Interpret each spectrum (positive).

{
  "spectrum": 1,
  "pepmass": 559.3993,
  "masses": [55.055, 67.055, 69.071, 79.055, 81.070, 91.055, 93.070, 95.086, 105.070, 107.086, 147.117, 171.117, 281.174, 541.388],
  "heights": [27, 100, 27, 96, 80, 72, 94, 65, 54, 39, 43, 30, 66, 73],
  "annotation": ["C4H7+", "C5H7+", "C5H9+", "C6H7+", "C6H9+", "C7H7+", "C7H9+", "C7H11+", "C8H9+", "C8H11+", "C11H15+", "C13H15+", "C16H25O4+", ""]
}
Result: Best ion formula, uncertain: C34H55O6+. Collision energy 27.5.

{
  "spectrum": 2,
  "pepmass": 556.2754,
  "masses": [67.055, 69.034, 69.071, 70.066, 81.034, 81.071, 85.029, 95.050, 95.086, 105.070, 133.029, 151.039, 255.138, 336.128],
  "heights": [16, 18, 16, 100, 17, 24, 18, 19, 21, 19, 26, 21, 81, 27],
  "annotation": ["C5H7+", "C4H5O+", "C5H9+", "", "C5H5O+", "C6H9+", "C4H5O2+", "C6H7O+", "C7H11+", "C8H9+", "C8H5O2+", "C8H7O3+", "C17H19O2+", ""]
}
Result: Best ion formula, uncertain: C27H42NO11+. Collision energy 27.5.

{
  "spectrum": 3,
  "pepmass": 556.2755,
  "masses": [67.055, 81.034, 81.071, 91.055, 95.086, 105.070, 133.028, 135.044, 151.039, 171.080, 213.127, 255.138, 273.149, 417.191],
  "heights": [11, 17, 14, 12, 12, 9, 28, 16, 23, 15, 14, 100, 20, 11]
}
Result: By mass alone: 105.070 C8H9+, 95.086 C7H11+, 91.055 C7H7+, 81.034 C5H5O+. Collision energy 27.5.

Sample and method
Source given for the study: Citrus trifoliata
Mass spectrometer: Q Exactive
Title: Reference metabolome of Citrus trifoliata, several tissues, redundant spectra removed
